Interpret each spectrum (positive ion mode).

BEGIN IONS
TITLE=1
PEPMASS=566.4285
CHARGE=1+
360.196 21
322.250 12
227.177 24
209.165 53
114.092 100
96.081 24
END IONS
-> Tentatively O=C1CCCCCNC(=O)CCCCCNC(=O)CCCCCNC(=O)CCCCCNC(=O)CCCCCN1 (C30H55N5O5, [M+H]+). This scan alone may not settle the call. Eluted at 211 s.
Possible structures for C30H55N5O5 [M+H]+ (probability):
  O=C1CCCCCNC(=O)CCCCCNC(=O)CCCCCNC(=O)CCCCCNC(=O)CCCCCN1 0.52
  not listed 0.48
Peak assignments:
  322.250 = C18H32N3O2+
  209.165 = C12H21N2O+
  114.092 = C6H12NO+
  96.081 = C6H10N+

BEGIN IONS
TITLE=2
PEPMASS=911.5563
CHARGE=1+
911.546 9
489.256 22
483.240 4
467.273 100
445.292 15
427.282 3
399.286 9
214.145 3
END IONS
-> Best ion formula, uncertain: C44H80N4NaO14+. This ion alone may not settle the call. Eluted at 392 s.

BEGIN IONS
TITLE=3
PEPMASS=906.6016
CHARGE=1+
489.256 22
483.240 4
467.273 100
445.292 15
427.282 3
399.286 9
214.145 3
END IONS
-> Best ion formula, uncertain: C44H84N5O14+. This ion alone may not settle the call. Eluted at 392 s.
Peak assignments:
  445.292 = C22H41N2O7+
  399.286 = C21H39N2O5+

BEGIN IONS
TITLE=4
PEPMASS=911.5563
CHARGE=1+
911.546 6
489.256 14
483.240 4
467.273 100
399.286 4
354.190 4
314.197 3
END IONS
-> Best ion formula, uncertain: C44H80N4NaO14+. This ion alone may not settle the call. Eluted at 393 s.

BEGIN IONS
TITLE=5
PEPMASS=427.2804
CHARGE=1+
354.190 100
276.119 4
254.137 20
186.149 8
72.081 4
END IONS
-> Best ion formula, uncertain: C22H39N2O6+. This scan alone may not settle the call. Eluted at 393 s.
Peak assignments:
  354.190 = C18H28NO6+ loss of C4H11N
  186.149 = C10H20NO2+
  72.081 = C4H10N+

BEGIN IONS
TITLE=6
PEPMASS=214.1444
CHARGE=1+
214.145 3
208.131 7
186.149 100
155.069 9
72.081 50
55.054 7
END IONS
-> The ion is C11H20NO3+. This scan alone may not settle the call. Eluted at 393 s.
Peak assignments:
  214.145 = C11H20NO3+ precursor
  186.149 = C10H20NO2+ loss of CO
  72.081 = C4H10N+
  55.054 = C4H7+

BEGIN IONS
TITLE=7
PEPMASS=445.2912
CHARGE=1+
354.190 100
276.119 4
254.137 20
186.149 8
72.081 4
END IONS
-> Best ion formula, uncertain: C22H41N2O7+. This ion alone may not settle the call. Much of the strong signal is not assigned to this ion. Eluted at 393 s.

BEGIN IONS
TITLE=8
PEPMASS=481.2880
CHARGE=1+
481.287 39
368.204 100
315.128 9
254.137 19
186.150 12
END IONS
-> Best ion formula, uncertain: C23H42N2NaO7+. Eluted at 414 s.
Peak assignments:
  481.287 = C23H42N2NaO7+ precursor
  368.204 = C17H31NNaO6+
  254.137 = C11H21NNaO4+
  186.150 = C10H20NO2+

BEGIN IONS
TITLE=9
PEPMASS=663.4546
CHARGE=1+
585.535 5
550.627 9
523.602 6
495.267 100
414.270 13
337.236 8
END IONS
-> The ion is C42H64O4P+. This scan alone may not settle the call. Eluted at 556 s.
Possible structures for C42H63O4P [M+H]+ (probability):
  Tris(2,4-di-tert-butylphenyl)phosphate, CC(C)(C)c1ccc(OP(=O)(Oc2ccc(C(C)(C)C)cc2C(C)(C)C)Oc2ccc(C(C)(C)C)cc2C(C)(C)C)c(C(C)(C)C)c1 0.25
  tris[3,5-di(butan-2-yl)phenyl] phosphate, CCC(C)c1cc(OP(=O)(Oc2cc(C(C)CC)cc(C(C)CC)c2)Oc2cc(C(C)CC)cc(C(C)CC)c2)cc(C(C)CC)c1 0.06
  not listed 0.69
Peak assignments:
  495.267 = C30H40O4P+

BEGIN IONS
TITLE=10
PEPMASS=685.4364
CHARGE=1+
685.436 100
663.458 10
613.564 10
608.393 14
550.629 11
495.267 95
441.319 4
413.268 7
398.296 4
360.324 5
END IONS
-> Tentatively Tris(2,4-di-tert-butylphenyl)phosphate, CC(C)(C)c1ccc(OP(=O)(Oc2ccc(C(C)(C)C)cc2C(C)(C)C)Oc2ccc(C(C)(C)C)cc2C(C)(C)C)c(C(C)(C)C)c1 or a related isomer (C42H63O4P, [M+Na]+). This scan alone may not settle the call. Eluted at 569 s.
Possible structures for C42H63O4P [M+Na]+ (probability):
  Tris(2,4-di-tert-butylphenyl)phosphate, CC(C)(C)c1ccc(OP(=O)(Oc2ccc(C(C)(C)C)cc2C(C)(C)C)Oc2ccc(C(C)(C)C)cc2C(C)(C)C)c(C(C)(C)C)c1 0.23
  not listed 0.77
Peak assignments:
  685.436 = C42H63NaO4P+ precursor
  608.393 = C36H58NaO4P+•
  495.267 = C30H40O4P+

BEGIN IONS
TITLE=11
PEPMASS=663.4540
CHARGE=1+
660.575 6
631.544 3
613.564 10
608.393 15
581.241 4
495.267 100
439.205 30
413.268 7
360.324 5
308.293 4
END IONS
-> Likely formula C42H63O4P ([M+H]+, ion C42H64O4P+). Eluted at 569 s.
Possible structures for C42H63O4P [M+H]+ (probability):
  Tris(2,4-di-tert-butylphenyl)phosphate, CC(C)(C)c1ccc(OP(=O)(Oc2ccc(C(C)(C)C)cc2C(C)(C)C)Oc2ccc(C(C)(C)C)cc2C(C)(C)C)c(C(C)(C)C)c1 0.30
  tris(2,6-ditert-butylphenyl) phosphate, CC(C)(C)c1cccc(C(C)(C)C)c1OP(=O)(Oc1c(C(C)(C)C)cccc1C(C)(C)C)Oc1c(C(C)(C)C)cccc1C(C)(C)C 0.04
  CC(C)(C)c1cc(OP(=O)(Oc2ccc(C(C)(C)C)cc2C(C)(C)C)Oc2ccc(C(C)(C)C)cc2C(C)(C)C)cc(C(C)(C)C)c1 0.04
  not listed 0.62
Peak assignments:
  495.267 = C30H40O4P+
  439.205 = C26H32O4P+

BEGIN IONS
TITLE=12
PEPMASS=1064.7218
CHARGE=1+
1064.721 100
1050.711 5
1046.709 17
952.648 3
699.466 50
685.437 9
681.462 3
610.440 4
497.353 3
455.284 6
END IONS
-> Best ion formula, uncertain: C55H98N7O13+. Class: Peptidomimetics. Eluted at 573 s.
Peak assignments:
  1064.721 = C55H98N7O13+ precursor
  1050.711 = C54H96N7O13+ loss of CH2
  1046.709 = C55H96N7O12+ loss of H2O

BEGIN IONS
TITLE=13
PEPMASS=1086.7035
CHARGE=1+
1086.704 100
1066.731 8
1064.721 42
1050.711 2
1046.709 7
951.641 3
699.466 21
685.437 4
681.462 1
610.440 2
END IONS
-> Best ion formula, uncertain: C55H97N7NaO13+. This ion alone may not settle the call. Eluted at 573 s.

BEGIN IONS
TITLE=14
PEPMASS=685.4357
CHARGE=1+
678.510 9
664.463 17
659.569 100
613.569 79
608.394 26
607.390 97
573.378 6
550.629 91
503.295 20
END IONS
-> Best ion formula, uncertain: C42H63NaO4P+. This scan alone may not settle the call. Much of the strong signal is not assigned to this ion. Eluted at 575 s.

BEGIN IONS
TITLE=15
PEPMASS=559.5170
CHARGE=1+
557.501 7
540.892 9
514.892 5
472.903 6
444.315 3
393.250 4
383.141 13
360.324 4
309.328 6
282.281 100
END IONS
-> Best ion formula, uncertain: C34H68N2NaO2+. This ion alone may not settle the call. Eluted at 586 s.

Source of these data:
Organism or sample type: Bacillus
Instrument: Waters Vion IMS QTof
Extract: ethyl acetate
Material: fermentation broth supernatant
Strain: Bacillus phylogenetic group B2
This injection: chromatography: Reversed phase; ACQUITY UPLC BEH C18 (50 x 2.1mm,1.7um)
Data set: Metabolomics and Molecular Networking-Guided Screening of Bacillus-Derived Bioactive Compounds Against a Highly Lethal Vibrio Species
Accession: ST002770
